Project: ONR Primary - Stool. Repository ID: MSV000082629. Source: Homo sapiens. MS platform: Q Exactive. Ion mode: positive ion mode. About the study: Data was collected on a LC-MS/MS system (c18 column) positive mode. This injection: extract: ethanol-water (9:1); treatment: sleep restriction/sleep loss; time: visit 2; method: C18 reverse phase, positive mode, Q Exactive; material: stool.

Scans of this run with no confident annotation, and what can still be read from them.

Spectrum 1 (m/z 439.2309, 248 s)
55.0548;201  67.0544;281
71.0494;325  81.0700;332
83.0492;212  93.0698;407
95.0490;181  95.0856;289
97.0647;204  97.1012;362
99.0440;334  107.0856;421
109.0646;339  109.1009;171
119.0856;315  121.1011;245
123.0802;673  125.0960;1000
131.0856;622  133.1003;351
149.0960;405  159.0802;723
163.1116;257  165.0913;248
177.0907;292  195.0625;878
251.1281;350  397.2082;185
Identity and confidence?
Small ions: 165.0913 C10H13O2+, 163.1116 C11H15O+, 149.0960 C10H13O+, 131.0856 C10H11+, 125.0960 C8H13O+, 123.0802 C8H11O+, 121.1011 C9H13+, 119.0856 C9H11+, 109.1009 C8H13+, 109.0646 C7H9O+, 107.0856 C8H11+, 99.0440 C5H7O2+, 97.1012 C7H13+, 97.0647 C6H9O+, 95.0856 C7H11+, 95.0490 C6H7O+, 93.0698 C7H9+, 83.0492 C5H7O+, 81.0700 C6H9+, 71.0494 C4H7O+, 67.0544 C5H7+.

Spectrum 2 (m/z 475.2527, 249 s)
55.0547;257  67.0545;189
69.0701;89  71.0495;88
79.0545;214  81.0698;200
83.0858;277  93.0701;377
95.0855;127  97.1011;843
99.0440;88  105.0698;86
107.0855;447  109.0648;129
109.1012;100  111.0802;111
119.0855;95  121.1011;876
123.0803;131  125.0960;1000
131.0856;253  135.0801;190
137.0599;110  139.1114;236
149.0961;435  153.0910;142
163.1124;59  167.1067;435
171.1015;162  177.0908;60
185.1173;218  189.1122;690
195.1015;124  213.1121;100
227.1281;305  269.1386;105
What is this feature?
Best ion formula, uncertain: C22H36N4NaO6+. This spectrum alone may not be enough to confirm it. Estimated probability 0.52.
Fragment ions: 55.0547: C4H7+; 67.0545: C5H7+; 69.0701: C5H9+; 71.0495: C4H7O+; 79.0545: C6H7+; 81.0698: C6H9+; 83.0858: C6H11+; 93.0701: C7H9+; 95.0855: C7H11+; 97.1011: C7H13+; 99.0440: C5H7O2+; 105.0698: C8H9+; 107.0855: C8H11+; 109.0648: C7H9O+; 109.1012: C8H13+; 111.0802: C7H11O+; 119.0855: C9H11+; 121.1011: C9H13+; 123.0803: C8H11O+; 125.0960: C8H13O+; 131.0856: C10H11+; 135.0801: C9H11O+; 137.0599: C8H9O2+; 139.1114: C9H15O+; 149.0961: C10H13O+; 153.0910: C9H13O2+; 163.1124: C11H15O+; 167.1067: C10H15O2+; 171.1015: C9H15O3+; 177.0908: C11H13O2+; 185.1173: C10H17O3+; 189.1122: C9H17O4+; 195.1015: C11H15O3+; 213.1121: C11H17O4+; 227.1281: C12H19O4+; 269.1386: C14H21O5+
Ranked candidates for C11H18N2O3 [2M+Na]+: pentobarbital, CCCC(C)C1(CC)C(=O)NC(=O)NC1=O, p=30%; CCC(C)C1NC(=O)C2C(O)CCN2C1=O, p=3%; other, p=67%

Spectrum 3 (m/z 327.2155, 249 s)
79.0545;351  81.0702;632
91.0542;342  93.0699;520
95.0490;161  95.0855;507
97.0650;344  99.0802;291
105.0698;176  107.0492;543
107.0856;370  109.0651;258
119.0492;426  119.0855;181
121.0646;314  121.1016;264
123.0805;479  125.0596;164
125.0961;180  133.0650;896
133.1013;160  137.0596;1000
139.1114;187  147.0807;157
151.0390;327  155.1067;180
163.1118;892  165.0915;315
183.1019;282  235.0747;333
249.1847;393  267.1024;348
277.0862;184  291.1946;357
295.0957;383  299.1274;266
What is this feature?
C18H31O5+; most likely C18H30O5 as [M+H]+. No structure assigned. A better scan would help confirm this. Estimated probability 0.72.
Fragment ions: 79.0545: C6H7+; 81.0702: C6H9+; 91.0542: C7H7+; 93.0699: C7H9+; 95.0490: C6H7O+; 95.0855: C7H11+; 97.0650: C6H9O+; 99.0802: C6H11O+; 105.0698: C8H9+; 107.0492: C7H7O+; 107.0856: C8H11+; 109.0651: C7H9O+; 119.0492: C8H7O+; 119.0855: C9H11+; 121.0646: C8H9O+; 121.1016: C9H13+; 123.0805: C8H11O+; 125.0596: C7H9O2+; 125.0961: C8H13O+; 133.0650: C9H9O+; 133.1013: C10H13+; 137.0596: C8H9O2+; 139.1114: C9H15O+; 147.0807: C10H11O+; 151.0390: C8H7O3+; 155.1067: C9H15O2+; 163.1118: C11H15O+; 165.0915: C10H13O2+; 183.1019: C10H15O3+; 249.1847: C16H25O2+ (C2H6O3 lost); 291.1946: C18H27O3+ (2 H2O lost)

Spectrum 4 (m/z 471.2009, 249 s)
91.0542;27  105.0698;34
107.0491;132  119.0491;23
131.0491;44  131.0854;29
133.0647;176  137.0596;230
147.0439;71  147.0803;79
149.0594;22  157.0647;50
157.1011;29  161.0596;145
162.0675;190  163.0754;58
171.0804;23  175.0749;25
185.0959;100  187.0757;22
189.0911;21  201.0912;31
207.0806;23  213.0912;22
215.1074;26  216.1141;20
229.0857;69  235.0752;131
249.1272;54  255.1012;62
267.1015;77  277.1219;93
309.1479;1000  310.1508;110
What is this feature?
Best ion formula, uncertain: C26H31O8+. Estimated probability 0.75.
Fragment ions: 107.0491: C7H7O+; 131.0491: C9H7O+; 133.0647: C9H9O+; 137.0596: C8H9O2+; 147.0439: C9H7O2+; 147.0803: C10H11O+; 157.0647: C11H9O+; 161.0596: C10H9O2+; 162.0675: C10H10O2+•; 163.0754: C10H11O2+; 185.0959: C13H13O+; 229.0857: C14H13O3+; 235.0752: C16H11O2+; 249.1272: C18H17O+; 255.1012: C16H15O3+; 267.1015: C17H15O3+; 277.1219: C19H17O2+; 309.1479: C20H21O3+

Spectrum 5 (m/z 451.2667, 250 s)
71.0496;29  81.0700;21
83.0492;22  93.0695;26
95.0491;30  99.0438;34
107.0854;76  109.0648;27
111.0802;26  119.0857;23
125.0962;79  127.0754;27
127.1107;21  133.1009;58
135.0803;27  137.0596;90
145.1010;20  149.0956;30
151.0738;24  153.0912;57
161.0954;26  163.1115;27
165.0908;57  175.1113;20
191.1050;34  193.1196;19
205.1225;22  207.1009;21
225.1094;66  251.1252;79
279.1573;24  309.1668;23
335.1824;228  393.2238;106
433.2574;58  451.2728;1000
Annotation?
Losses from the precursor: H2O to 433.2574. Small ions: 163.1115 C11H15O+, 153.0912 C9H13O2+, 149.0956 C10H13O+, 145.1010 C11H13+, 135.0803 C9H11O+, 133.1009 C10H13+, 127.0754 C7H11O2+, 125.0962 C8H13O+, 119.0857 C9H11+, 111.0802 C7H11O+, 109.0648 C7H9O+, 107.0854 C8H11+, 99.0438 C5H7O2+, 95.0491 C6H7O+, 93.0695 C7H9+, 83.0492 C5H7O+, 81.0700 C6H9+, 71.0496 C4H7O+. Candidate ion formulas, none certain: C23H40NaO7+ (score 0.43, explains 96%).

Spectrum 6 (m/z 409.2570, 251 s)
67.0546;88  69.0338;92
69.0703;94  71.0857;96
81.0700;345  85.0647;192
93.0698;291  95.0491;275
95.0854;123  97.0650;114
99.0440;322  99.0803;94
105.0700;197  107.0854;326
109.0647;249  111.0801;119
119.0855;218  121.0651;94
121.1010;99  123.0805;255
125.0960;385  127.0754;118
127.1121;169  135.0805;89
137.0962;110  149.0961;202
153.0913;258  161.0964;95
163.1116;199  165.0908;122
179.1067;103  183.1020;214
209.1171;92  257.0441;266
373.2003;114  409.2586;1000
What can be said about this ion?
Candidate ion formulas, none certain: C23H37O6+ (score 0.55, explains 95%). If C23H37O6+: main product ions: 209.1171 C12H17O3+, 183.1020 C10H15O3+, 179.1067 C11H15O2+, 165.0908 C10H13O2+, 163.1116 C11H15O+, 161.0964 C11H13O+, 153.0913 C9H13O2+, 149.0961 C10H13O+, 137.0962 C9H13O+, 135.0805 C9H11O+, 127.1121 C8H15O+, 127.0754 C7H11O2+, 125.0960 C8H13O+, 123.0805 C8H11O+, 121.1010 C9H13+, 121.0651 C8H9O+, 119.0855 C9H11+, 111.0801 C7H11O+, 109.0647 C7H9O+, 107.0854 C8H11+, 105.0700 C8H9+, 99.0803 C6H11O+, 99.0440 C5H7O2+, 97.0650 C6H9O+, 95.0854 C7H11+, 95.0491 C6H7O+, 93.0698 C7H9+, 85.0647 C5H9O+, 81.0700 C6H9+, 71.0857 C5H11+, 69.0703 C5H9+, 69.0338 C4H5O+, 67.0546 C5H7+. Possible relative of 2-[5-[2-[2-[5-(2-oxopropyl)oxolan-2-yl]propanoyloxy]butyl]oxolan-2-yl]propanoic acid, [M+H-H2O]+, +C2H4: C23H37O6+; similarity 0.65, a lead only.

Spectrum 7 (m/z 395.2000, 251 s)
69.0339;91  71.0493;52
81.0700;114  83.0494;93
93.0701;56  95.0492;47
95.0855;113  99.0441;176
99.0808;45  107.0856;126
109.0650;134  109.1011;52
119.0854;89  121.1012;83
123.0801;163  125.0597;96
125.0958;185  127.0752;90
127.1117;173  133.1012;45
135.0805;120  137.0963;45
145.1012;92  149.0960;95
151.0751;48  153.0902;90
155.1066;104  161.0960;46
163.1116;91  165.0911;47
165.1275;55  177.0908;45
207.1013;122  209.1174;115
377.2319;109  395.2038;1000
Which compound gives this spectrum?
Candidate ion formulas, none certain: C28H27O2+ (score 0.71, explains 85%); C20H31N2O4S+ (score 0.11, explains 95%). If C28H27O2+: main product ions: 177.0908 C11H13O2+, 165.1275 C11H17O+, 165.0911 C10H13O2+, 163.1116 C11H15O+, 161.0960 C11H13O+, 155.1066 C9H15O2+, 153.0902 C9H13O2+, 151.0751 C9H11O2+, 149.0960 C10H13O+, 145.1012 C11H13+, 137.0963 C9H13O+, 135.0805 C9H11O+, 133.1012 C10H13+, 127.1117 C8H15O+, 127.0752 C7H11O2+, 125.0958 C8H13O+, 125.0597 C7H9O2+, 123.0801 C8H11O+, 121.1012 C9H13+, 119.0854 C9H11+, 109.1011 C8H13+, 109.0650 C7H9O+, 107.0856 C8H11+, 99.0808 C6H11O+, 99.0441 C5H7O2+, 95.0855 C7H11+, 95.0492 C6H7O+, 93.0701 C7H9+, 83.0494 C5H7O+, 81.0700 C6H9+, 71.0493 C4H7O+, 69.0339 C4H5O+.

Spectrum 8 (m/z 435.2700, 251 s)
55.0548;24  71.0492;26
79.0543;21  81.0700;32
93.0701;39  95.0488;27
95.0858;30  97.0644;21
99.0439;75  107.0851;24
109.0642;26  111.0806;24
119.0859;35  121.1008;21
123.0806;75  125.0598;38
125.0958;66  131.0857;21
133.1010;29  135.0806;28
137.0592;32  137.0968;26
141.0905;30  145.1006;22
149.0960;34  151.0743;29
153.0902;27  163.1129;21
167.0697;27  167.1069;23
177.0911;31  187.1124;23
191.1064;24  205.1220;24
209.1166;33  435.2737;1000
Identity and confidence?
Small ions: 167.1069 C10H15O2+, 149.0960 C10H13O+, 145.1006 C11H13+, 135.0806 C9H11O+, 133.1010 C10H13+, 131.0857 C10H11+, 125.0958 C8H13O+, 125.0598 C7H9O2+, 123.0806 C8H11O+, 121.1008 C9H13+, 119.0859 C9H11+, 111.0806 C7H11O+, 107.0851 C8H11+, 99.0439 C5H7O2+, 97.0644 C6H9O+, 95.0858 C7H11+, 95.0488 C6H7O+, 93.0701 C7H9+, 81.0700 C6H9+, 79.0543 C6H7+, 71.0492 C4H7O+. Candidate ion formulas, none certain: C20H39N2O8+ (score 0.13, explains 87%).

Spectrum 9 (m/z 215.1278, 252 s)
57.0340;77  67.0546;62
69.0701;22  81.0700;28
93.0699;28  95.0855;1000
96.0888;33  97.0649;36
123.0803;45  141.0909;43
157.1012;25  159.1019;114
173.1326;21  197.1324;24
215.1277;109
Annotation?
C11H19O4+; most likely C11H18O4 as [M+H]+. No structure assigned. Estimated probability 0.89.
Fragment ions: 57.0340: C3H5O+; 67.0546: C5H7+; 95.0855: C7H11+; 123.0803: C8H11O+ (C3H8O3 lost); 141.0909: C8H13O2+ (C3H6O2 lost); 159.1019: C8H15O3+ (C3H4O lost); 215.1277: C11H19O4+ precursor

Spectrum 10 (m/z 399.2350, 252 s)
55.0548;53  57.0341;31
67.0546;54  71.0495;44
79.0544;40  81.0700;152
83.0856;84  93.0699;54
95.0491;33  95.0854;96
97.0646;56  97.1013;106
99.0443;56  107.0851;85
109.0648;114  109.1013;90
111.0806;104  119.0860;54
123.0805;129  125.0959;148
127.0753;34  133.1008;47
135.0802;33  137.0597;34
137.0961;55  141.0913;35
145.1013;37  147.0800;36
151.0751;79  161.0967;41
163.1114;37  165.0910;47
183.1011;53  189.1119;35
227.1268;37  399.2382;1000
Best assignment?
Best ion formula, uncertain: C21H35O7+. Estimated probability 0.80.
Fragment ions: 55.0548: C4H7+; 57.0341: C3H5O+; 67.0546: C5H7+; 71.0495: C4H7O+; 79.0544: C6H7+; 81.0700: C6H9+; 83.0856: C6H11+; 93.0699: C7H9+; 95.0491: C6H7O+; 95.0854: C7H11+; 97.0646: C6H9O+; 97.1013: C7H13+; 99.0443: C5H7O2+; 107.0851: C8H11+; 109.0648: C7H9O+; 109.1013: C8H13+; 111.0806: C7H11O+; 119.0860: C9H11+; 123.0805: C8H11O+; 125.0959: C8H13O+; 127.0753: C7H11O2+; 133.1008: C10H13+; 135.0802: C9H11O+; 137.0597: C8H9O2+; 137.0961: C9H13O+; 141.0913: C8H13O2+; 145.1013: C11H13+; 147.0800: C10H11O+; 151.0751: C9H11O2+; 161.0967: C11H13O+; 163.1114: C11H15O+; 165.0910: C10H13O2+; 183.1011: C10H15O3+; 189.1119: C9H17O4+; 227.1268: C12H19O4+; 399.2382: C21H35O7+ precursor

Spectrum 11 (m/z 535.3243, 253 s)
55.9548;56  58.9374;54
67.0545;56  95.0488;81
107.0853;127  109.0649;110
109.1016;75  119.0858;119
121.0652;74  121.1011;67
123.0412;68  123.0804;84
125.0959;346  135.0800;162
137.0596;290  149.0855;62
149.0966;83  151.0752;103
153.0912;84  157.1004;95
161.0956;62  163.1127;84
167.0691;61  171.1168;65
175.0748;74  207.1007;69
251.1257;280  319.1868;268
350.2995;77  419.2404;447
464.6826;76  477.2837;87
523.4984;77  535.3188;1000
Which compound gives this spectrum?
Small ions: 171.1168 C13H15+, 161.0956 C11H13O+, 153.0912 C9H13O2+, 149.0966 C10H13O+, 135.0800 C9H11O+, 125.0959 C8H13O+, 123.0804 C8H11O+, 121.1011 C9H13+, 121.0652 C8H9O+, 119.0858 C9H11+, 109.1016 C8H13+, 109.0649 C7H9O+, 107.0853 C8H11+, 95.0488 C6H7O+, 67.0545 C5H7+.

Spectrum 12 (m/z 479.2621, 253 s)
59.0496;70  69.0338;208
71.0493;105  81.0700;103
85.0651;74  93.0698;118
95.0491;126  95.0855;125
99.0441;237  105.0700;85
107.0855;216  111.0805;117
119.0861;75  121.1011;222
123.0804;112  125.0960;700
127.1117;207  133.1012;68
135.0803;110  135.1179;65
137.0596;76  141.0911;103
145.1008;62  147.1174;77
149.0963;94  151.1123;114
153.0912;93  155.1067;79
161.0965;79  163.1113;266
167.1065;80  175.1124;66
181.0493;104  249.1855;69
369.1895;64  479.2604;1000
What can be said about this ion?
Small ions: 163.1113 C11H15O+, 155.1067 C9H15O2+, 153.0912 C9H13O2+, 149.0963 C10H13O+, 147.1174 C11H15+, 145.1008 C11H13+, 141.0911 C8H13O2+, 135.0803 C9H11O+, 133.1012 C10H13+, 127.1117 C8H15O+, 125.0960 C8H13O+, 123.0804 C8H11O+, 121.1011 C9H13+, 119.0861 C9H11+, 111.0805 C7H11O+, 107.0855 C8H11+, 105.0700 C8H9+, 99.0441 C5H7O2+, 95.0855 C7H11+, 95.0491 C6H7O+, 93.0698 C7H9+, 85.0651 C5H9O+, 81.0700 C6H9+, 71.0493 C4H7O+, 69.0338 C4H5O+, 59.0496 C3H7O+. Candidate ion formulas, none certain: C26H39O8+ (score 0.45, explains 96%).

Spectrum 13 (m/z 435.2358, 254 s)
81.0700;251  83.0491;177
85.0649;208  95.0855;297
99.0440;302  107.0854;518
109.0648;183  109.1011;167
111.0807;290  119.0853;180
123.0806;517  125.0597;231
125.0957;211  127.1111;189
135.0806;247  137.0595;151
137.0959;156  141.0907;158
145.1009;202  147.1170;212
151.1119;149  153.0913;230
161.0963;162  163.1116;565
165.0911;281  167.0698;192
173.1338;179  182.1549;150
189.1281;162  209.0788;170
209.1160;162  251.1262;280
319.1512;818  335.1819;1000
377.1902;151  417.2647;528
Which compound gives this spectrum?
Small ions: 165.0911 C10H13O2+, 163.1116 C11H15O+, 153.0913 C9H13O2+, 151.1119 C10H15O+, 147.1170 C11H15+, 145.1009 C11H13+, 141.0907 C8H13O2+, 137.0959 C9H13O+, 135.0806 C9H11O+, 125.0957 C8H13O+, 125.0597 C7H9O2+, 123.0806 C8H11O+, 119.0853 C9H11+, 111.0807 C7H11O+, 109.1011 C8H13+, 109.0648 C7H9O+, 107.0854 C8H11+, 99.0440 C5H7O2+, 95.0855 C7H11+, 85.0649 C5H9O+, 83.0491 C5H7O+, 81.0700 C6H9+.

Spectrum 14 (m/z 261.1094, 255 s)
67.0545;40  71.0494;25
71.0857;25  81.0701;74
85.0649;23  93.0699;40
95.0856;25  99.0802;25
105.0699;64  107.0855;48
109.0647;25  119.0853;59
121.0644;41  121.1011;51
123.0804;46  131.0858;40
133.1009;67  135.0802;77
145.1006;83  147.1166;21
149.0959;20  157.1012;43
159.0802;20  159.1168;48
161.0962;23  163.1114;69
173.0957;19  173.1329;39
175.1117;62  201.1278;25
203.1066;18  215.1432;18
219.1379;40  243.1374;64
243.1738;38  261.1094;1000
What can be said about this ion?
C13H18NaO4+; most likely C13H18O4 as [M+Na]+. No structure assigned. Estimated probability 0.82.
Fragment ions: 67.0545: C5H7+; 71.0494: C4H7O+; 71.0857: C5H11+; 81.0701: C6H9+; 85.0649: C5H9O+; 93.0699: C7H9+; 95.0856: C7H11+; 99.0802: C6H11O+; 105.0699: C8H9+; 107.0855: C8H11+; 109.0647: C7H9O+; 119.0853: C9H11+; 121.0644: C8H9O+; 121.1011: C9H13+; 123.0804: C8H11O+; 131.0858: C10H11+; 133.1009: C10H13+; 135.0802: C9H11O+; 145.1006: C11H13+; 147.1166: C11H15+; 149.0959: C10H13O+; 157.1012: C12H13+; 159.0802: C11H11O+; 159.1168: C12H15+; 161.0962: C11H13O+; 163.1114: C11H15O+ (C2H3NaO3 lost); 173.0957: C12H13O+ (CH5NaO3 lost); 175.1117: C12H15O+ (CH3NaO3 lost); 203.1066: C13H15O2+ (H3NaO2 lost); 261.1094: C13H18NaO4+ precursor

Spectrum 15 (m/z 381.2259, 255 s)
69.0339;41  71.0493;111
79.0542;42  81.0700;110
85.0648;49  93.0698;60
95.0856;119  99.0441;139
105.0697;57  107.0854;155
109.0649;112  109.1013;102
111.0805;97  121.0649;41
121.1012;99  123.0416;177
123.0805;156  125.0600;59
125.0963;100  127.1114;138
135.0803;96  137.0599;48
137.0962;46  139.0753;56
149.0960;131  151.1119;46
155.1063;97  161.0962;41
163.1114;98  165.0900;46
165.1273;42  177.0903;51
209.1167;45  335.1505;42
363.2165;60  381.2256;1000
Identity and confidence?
Best ion formula, uncertain: C21H33O6+. Estimated probability 0.64.
Fragment ions: 69.0339: C4H5O+; 71.0493: C4H7O+; 79.0542: C6H7+; 81.0700: C6H9+; 85.0648: C5H9O+; 93.0698: C7H9+; 95.0856: C7H11+; 99.0441: C5H7O2+; 105.0697: C8H9+; 107.0854: C8H11+; 109.0649: C7H9O+; 109.1013: C8H13+; 111.0805: C7H11O+; 121.0649: C8H9O+; 121.1012: C9H13+; 123.0805: C8H11O+; 125.0600: C7H9O2+; 125.0963: C8H13O+; 127.1114: C8H15O+; 135.0803: C9H11O+; 137.0599: C8H9O2+; 137.0962: C9H13O+; 139.0753: C8H11O2+; 149.0960: C10H13O+; 151.1119: C10H15O+; 155.1063: C9H15O2+; 161.0962: C11H13O+; 163.1114: C11H15O+; 165.0900: C10H13O2+; 165.1273: C11H17O+; 177.0903: C11H13O2+; 209.1167: C12H17O3+; 363.2165: C21H31O5+ (H2O lost); 381.2256: C21H33O6+ precursor

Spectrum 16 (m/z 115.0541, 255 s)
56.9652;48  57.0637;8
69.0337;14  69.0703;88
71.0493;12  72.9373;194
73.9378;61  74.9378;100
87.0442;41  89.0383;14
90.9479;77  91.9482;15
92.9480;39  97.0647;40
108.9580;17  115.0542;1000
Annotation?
Best ion formula, uncertain: C9H7+. Another ion of the same compound would help confirm this.
